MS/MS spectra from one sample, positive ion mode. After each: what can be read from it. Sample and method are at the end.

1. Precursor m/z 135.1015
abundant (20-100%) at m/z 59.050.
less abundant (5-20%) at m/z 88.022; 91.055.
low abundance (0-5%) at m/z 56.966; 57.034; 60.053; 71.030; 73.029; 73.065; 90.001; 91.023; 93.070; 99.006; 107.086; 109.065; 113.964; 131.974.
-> Small ions: 59.050 C3H7O+. Formula: undetermined. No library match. Observed at 137 s.

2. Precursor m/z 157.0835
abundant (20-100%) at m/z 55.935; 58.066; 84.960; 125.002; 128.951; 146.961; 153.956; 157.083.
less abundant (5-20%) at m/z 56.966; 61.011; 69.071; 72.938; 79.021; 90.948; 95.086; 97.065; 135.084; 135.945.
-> Formula: undetermined. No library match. Observed at 138 s.

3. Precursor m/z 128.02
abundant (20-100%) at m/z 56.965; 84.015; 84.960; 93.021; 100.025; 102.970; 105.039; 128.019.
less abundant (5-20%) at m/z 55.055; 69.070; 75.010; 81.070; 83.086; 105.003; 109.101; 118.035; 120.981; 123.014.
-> Formula: undetermined. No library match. Observed at 139 s.

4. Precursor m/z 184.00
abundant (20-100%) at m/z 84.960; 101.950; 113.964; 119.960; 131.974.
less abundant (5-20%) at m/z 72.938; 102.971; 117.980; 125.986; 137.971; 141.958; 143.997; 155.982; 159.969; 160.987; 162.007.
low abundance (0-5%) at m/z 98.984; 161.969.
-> Likely inorganic or metal-containing ion. Estimated probability 0.80. Observed at 139 s.

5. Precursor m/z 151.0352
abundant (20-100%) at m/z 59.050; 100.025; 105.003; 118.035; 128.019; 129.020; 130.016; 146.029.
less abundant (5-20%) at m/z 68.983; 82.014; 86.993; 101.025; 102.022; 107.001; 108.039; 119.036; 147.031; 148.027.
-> Probably not a sample metabolite as such: magnesium adduct ion, MgC5H7N2O2+. This scan alone may not settle the call. Estimated probability 0.77. Observed at 139 s.

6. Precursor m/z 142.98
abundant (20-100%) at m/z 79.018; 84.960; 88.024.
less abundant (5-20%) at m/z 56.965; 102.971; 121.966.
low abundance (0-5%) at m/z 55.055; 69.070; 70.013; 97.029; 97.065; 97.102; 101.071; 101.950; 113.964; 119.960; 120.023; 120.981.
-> Probably not a sample metabolite as such: calcium adduct ion, CaC7H3O+. Estimated probability 0.56. Observed at 140 s.

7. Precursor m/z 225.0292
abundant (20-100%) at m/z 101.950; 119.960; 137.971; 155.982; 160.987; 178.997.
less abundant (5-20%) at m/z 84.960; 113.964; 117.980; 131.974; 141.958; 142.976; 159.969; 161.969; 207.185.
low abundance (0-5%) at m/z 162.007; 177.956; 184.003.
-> Likely inorganic or metal-containing ion. Estimated probability 0.80. Observed at 140 s.

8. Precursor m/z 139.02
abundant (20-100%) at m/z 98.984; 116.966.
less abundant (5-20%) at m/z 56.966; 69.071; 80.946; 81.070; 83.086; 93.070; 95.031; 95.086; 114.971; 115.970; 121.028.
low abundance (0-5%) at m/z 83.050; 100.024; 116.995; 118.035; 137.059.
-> Formula: undetermined. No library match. Observed at 140 s.

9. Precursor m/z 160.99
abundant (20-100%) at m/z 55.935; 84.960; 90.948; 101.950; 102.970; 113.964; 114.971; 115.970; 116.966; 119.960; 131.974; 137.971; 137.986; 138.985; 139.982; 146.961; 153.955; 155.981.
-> Likely inorganic or metal-containing ion. Estimated probability 0.80. Observed at 140 s.

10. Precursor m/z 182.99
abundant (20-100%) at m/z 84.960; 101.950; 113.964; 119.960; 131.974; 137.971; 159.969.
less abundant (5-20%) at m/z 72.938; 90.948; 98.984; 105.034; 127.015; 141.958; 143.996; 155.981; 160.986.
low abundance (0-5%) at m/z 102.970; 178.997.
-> Likely inorganic or metal-containing ion. Estimated probability 0.80. Observed at 141 s.

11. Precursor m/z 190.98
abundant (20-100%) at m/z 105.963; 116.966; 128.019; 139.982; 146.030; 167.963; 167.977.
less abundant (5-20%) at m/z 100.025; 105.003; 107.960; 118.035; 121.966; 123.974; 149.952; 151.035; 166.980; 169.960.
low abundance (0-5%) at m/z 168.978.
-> Likely inorganic or metal-containing ion. Estimated probability 0.80. Observed at 142 s.

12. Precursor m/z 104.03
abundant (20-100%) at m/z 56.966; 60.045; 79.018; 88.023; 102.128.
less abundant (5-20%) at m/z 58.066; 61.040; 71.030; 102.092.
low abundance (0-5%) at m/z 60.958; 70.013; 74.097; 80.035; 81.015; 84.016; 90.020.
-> Formula: undetermined. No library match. Observed at 142 s.

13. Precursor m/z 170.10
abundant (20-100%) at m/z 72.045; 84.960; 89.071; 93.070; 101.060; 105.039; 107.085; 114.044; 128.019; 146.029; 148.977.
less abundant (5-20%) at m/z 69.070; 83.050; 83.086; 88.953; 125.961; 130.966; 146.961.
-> Small ions: 107.085 C8H11+, 93.070 C7H9+, 89.071 C3H9N2O+, 83.086 C6H11+, 69.070 C5H9+. Formula: undetermined. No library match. Observed at 143 s.

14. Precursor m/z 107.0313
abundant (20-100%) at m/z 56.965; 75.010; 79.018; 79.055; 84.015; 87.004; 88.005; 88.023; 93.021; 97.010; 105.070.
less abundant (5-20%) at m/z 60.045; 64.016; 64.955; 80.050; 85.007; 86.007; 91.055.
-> Formula: undetermined. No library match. Observed at 143 s.

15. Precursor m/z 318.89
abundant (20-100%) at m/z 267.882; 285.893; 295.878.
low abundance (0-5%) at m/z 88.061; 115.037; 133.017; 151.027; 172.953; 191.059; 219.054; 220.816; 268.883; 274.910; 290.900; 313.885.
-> Likely inorganic or metal-containing ion. Estimated probability 0.80. Observed at 144 s.

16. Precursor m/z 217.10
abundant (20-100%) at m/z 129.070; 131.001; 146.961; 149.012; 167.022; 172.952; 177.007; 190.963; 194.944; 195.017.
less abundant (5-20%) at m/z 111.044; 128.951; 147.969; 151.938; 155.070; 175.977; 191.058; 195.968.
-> Small ions: 129.070 C10H9+, 111.044 C6H7O2+. Formula: undetermined. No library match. Observed at 144 s.

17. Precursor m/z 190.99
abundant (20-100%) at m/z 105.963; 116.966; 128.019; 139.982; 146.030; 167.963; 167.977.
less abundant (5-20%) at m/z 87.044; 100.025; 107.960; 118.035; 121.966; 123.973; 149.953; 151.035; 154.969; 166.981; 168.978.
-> Likely inorganic or metal-containing ion. Estimated probability 0.80. Observed at 144 s.

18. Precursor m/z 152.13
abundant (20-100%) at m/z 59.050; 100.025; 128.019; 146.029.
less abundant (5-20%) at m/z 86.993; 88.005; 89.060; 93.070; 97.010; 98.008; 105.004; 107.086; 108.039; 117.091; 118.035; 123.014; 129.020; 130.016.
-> Small ions: 107.086 C8H11+, 93.070 C7H9+. Formula: undetermined. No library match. Observed at 145 s.

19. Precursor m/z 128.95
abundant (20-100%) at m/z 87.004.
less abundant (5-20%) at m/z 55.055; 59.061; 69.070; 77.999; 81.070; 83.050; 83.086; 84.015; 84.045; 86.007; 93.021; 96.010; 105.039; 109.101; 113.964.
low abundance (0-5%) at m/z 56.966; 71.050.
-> Formula: undetermined. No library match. Observed at 145 s.

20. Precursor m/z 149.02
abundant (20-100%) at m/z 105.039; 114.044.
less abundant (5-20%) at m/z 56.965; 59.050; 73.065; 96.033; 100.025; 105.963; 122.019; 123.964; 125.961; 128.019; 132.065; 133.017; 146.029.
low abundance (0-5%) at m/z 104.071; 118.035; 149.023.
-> Formula: undetermined. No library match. Observed at 145 s.

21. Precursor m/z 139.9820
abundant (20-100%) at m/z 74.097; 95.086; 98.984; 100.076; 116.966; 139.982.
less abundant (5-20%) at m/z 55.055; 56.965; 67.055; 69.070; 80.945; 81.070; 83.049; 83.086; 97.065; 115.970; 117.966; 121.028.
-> Formula: undetermined. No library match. Observed at 147 s.

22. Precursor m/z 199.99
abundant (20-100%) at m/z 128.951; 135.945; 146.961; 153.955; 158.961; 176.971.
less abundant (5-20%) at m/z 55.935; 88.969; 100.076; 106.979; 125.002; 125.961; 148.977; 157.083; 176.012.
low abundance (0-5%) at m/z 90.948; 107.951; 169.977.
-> Likely inorganic or metal-containing ion. Estimated probability 0.80. Observed at 147 s.

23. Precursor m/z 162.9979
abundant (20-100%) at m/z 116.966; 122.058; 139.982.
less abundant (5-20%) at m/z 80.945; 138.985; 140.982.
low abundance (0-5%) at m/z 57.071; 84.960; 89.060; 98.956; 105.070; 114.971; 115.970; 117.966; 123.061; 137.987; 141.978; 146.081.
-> Likely inorganic or metal-containing ion. Estimated probability 0.80. Observed at 148 s.

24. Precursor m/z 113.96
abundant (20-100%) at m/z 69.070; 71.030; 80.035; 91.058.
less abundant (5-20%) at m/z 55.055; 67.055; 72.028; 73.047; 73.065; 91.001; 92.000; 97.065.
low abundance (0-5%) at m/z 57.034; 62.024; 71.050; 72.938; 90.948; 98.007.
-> Formula: undetermined. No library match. Observed at 148 s.

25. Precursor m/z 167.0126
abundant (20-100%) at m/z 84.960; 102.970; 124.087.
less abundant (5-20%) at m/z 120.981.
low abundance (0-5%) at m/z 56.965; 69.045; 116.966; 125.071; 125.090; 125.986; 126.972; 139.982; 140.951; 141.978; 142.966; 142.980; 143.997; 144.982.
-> Likely inorganic or metal-containing ion. Estimated probability 0.80. Observed at 148 s.

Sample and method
Organism: Streptomyces griseoflavus
Acquired on: Q Exactive
Preparation in this study: LC-purified hormaomycin analysed on a Q Exactive mass spectrometer.
Sample metadata: method: Q Exactive; strain: W384; run type: standard; material: hormaomycin (LC purified)
Data set: hormaomycin (Streptomyces griseoflavus W384)
Accession: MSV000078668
